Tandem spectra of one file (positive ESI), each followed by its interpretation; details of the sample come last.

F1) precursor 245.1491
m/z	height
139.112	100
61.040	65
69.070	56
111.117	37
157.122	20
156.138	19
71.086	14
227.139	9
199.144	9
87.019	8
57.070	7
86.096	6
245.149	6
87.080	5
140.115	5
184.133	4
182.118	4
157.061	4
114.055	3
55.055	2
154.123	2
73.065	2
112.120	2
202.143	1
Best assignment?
Fragment formulas: 157.122 C9H17O2+, 139.112 C9H15O+, 111.117 C8H15+, 69.070 C5H9+. [M+H]+ of C11H20N2O4; best candidate, uncertain: 2-(carbamoylcarbamoyl)-2-ethyl-3-methylhexanoic acid, CCCC(C)C(CC)(C(=O)O)C(=O)NC(N)=O. Estimated probability 0.67. It comes off at 253 s.
Ranked candidates for C11H20N2O4 [M+H]+: 2-(carbamoylcarbamoyl)-2-ethyl-3-methylhexanoic acid, CCCC(C)C(CC)(C(=O)O)C(=O)NC(N)=O: 0.67; not listed: 0.33

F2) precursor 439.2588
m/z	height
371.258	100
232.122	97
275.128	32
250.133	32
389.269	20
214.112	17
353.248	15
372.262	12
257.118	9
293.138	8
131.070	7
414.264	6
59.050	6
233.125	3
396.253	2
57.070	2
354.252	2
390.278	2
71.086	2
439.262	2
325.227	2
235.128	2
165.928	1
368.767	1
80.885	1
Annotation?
Small ions: 131.070 C6H11O3+, 59.050 C3H7O+. No confident formula. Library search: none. It comes off at 254 s.

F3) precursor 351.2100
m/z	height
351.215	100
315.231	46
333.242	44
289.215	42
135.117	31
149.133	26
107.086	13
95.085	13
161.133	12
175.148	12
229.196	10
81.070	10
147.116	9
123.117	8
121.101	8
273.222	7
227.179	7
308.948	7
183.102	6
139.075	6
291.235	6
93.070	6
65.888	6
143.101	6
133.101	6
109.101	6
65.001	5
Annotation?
Small ions: 161.133 C12H17+, 149.133 C11H17+, 135.117 C10H15+, 107.086 C8H11+, 95.085 C7H11+. No confident formula. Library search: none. It comes off at 256 s.

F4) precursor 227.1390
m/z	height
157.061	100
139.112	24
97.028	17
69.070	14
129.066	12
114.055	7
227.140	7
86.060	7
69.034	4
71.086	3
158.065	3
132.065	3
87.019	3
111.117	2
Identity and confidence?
Likely pentobarbital, CCCC(C)C1(CC)C(=O)NC(=O)NC1=O (C11H18N2O3, [M+H]+). Class: Diazines. Estimated probability 0.83. It comes off at 257 s.
Ranked candidates for C11H18N2O3 [M+H]+: pentobarbital, CCCC(C)C1(CC)C(=O)NC(=O)NC1=O: 0.83; 5-ethyl-5-pentan-3-yl-1,3-diazinane-2,4,6-trione, CCC(CC)C1(CC)C(=O)NC(=O)NC1=O: 0.04; Amobarbital, CCC1(CCC(C)C)C(=O)N=C(O)NC1=O: 0.03; not listed: 0.10

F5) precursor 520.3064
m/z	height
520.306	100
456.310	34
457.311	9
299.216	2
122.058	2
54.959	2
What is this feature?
Tentative composition C27H47NNaO5S+. A better scan would help confirm this. Estimated probability 0.80. It comes off at 260 s.

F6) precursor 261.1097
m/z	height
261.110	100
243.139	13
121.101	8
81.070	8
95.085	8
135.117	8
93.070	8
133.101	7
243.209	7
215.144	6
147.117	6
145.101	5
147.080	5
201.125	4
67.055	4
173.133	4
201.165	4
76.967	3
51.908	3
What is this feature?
Ion C13H18NaO4+, likely [M+Na]+ of C13H18O4; structure open. A better scan would help confirm this. Estimated probability 0.71. It comes off at 261 s.

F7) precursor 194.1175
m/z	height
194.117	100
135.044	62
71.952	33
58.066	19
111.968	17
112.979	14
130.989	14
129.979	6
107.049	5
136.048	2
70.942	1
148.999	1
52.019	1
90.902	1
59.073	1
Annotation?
Precursor loses C3H9N to 135.044. Peaks explained: 135.044 C8H7O2+, 107.049 C7H7O+, 58.066 C3H8N+. Ion C11H16NO2+, likely [M]+ of C11H16NO2; structure open. Estimated probability 0.81. It comes off at 261 s.
Ranked candidates for C11H16NO2 [M]+: (4-carboxyphenyl)methyl-trimethylazanium, C[N+](C)(C)Cc1ccc(C(=O)O)cc1: 0.48; (3-carboxyphenyl)methyl-trimethylazanium, C[N+](C)(C)Cc1cccc(C(=O)O)c1: 0.03; not listed: 0.49

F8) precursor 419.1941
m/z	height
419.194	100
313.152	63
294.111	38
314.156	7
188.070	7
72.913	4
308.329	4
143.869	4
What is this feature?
Fragment formulas: 313.152 C16H22N2NaO3+, 294.111 C16H17NNaO3+. Tentative composition C23H28N2NaO4+. Estimated probability 0.64. It comes off at 268 s.

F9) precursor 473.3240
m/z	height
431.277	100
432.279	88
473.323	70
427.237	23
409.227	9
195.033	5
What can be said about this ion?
Precursor loses C3H6 to 431.277. [M+Na]+ of C27H46O5; a weak lead is CC(C)OC(=O)CCC(C)C1CCC2C3C(O)CC4CC(O)CCC4(C)C3CC(O)C12C or something close to it. It comes off at 270 s.

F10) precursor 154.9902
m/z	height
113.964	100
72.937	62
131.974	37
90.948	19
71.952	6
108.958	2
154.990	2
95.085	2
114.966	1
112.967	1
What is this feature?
Likely inorganic or metal-containing ion. Estimated probability 0.80. It comes off at 271 s.

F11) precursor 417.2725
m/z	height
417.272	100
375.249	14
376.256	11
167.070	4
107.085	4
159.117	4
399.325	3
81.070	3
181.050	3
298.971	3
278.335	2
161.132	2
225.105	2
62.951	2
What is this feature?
Ion C22H38N2NaO4+, likely [M+Na]+ of C22H38N2O4; structure open. Another ion of the same compound would help confirm this. Estimated probability 0.78. It comes off at 271 s.

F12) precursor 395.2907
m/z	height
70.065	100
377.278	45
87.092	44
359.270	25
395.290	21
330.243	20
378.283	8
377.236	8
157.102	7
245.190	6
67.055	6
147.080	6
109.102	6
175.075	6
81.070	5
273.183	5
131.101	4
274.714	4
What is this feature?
Precursor loses 2 H2O to 359.270. Peaks explained: 359.270 C22H35N2O2+, 330.243 C21H32NO2+, 245.190 C17H25O+, 157.102 C12H13+, 87.092 C4H11N2+, 70.065 C4H8N+. Ion C22H39N2O4+, likely [M+H]+ of C22H38N2O4; structure open. Estimated probability 0.82. It comes off at 271 s.

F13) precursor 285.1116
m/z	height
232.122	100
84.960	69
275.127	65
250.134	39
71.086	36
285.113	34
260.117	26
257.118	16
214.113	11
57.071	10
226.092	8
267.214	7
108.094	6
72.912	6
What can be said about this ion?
Likely calcium adduct ion: CaC11H21N2O4+. Estimated probability 0.53. It comes off at 273 s.

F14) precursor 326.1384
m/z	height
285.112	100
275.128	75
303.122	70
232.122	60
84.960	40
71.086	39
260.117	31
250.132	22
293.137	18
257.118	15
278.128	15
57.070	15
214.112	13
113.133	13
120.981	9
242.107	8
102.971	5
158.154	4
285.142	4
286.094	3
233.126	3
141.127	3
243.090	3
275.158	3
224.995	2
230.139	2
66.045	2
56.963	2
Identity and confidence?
Small ions: 113.133 C8H17+, 71.086 C5H11+, 57.070 C4H9+. No confident formula. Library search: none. It comes off at 274 s.

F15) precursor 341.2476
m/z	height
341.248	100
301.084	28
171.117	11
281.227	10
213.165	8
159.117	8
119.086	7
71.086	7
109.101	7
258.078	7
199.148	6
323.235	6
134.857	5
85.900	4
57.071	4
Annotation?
Precursor loses C2H4O2 to 281.227. Ion C23H33O2+, likely [M+H-2H2O]+ of C23H36O4; structure open. A better scan would help confirm this. Estimated probability 0.85. It comes off at 275 s.
Ranked candidates for C23H36O4 [M+H-2H2O]+: CC(CC(=O)O)C1C=CC2C3C(O)CC4CC(O)CCC4(C)C3CCC12C (in silico): 0.12; CC(CC(=O)O)C1CCC2C3C=CC4CC(O)CCC4(C)C3CC(O)C12C: 0.10; not listed: 0.78

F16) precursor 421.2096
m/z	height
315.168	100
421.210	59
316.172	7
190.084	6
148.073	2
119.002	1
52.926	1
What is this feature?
Fragment formulas: 315.168 C16H24N2NaO3+, 190.084 C9H13NNaO2+. Ion C23H30N2NaO4+, likely [M+Na]+ of C23H30N2O4; structure open. Estimated probability 0.76. It comes off at 275 s.

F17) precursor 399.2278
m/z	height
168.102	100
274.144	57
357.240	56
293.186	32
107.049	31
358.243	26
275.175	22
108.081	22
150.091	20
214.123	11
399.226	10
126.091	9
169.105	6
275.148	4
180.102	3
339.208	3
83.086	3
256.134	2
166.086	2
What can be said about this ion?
Ion C23H31N2O4+, likely [M+H]+ of C23H30N2O4; structure open. A better scan would help confirm this. Estimated probability 0.79. It comes off at 275 s.

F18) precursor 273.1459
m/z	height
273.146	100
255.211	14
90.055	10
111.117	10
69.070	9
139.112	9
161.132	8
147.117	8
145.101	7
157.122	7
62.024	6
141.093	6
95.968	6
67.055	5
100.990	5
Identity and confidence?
Composition C15H22NaO3+; not identified further. A better scan would help confirm this. Estimated probability 0.91. It comes off at 278 s.

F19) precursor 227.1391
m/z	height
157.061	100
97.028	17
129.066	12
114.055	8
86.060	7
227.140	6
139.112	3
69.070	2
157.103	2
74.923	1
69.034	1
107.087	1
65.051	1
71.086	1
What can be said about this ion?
Likely pentobarbital, CCCC(C)C1(CC)C(=O)NC(=O)NC1=O (C11H18N2O3, [M+H]+). Class: Diazines. Estimated probability 0.82. It comes off at 280 s.
Ranked candidates for C11H18N2O3 [M+H]+: pentobarbital, CCCC(C)C1(CC)C(=O)NC(=O)NC1=O: 0.82; 5-ethyl-5-pentan-3-yl-1,3-diazinane-2,4,6-trione, CCC(CC)C1(CC)C(=O)NC(=O)NC1=O: 0.04; Amobarbital, CCC1(CCC(C)C)C(=O)N=C(O)NC1=O: 0.03; not listed: 0.11

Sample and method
Sample origin: Rattus
MS platform: Q Exactive
Preparation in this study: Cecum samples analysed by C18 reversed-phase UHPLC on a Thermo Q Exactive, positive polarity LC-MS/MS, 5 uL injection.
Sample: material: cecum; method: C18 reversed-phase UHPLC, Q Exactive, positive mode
Study: SEED - Rat Cecum
Accession: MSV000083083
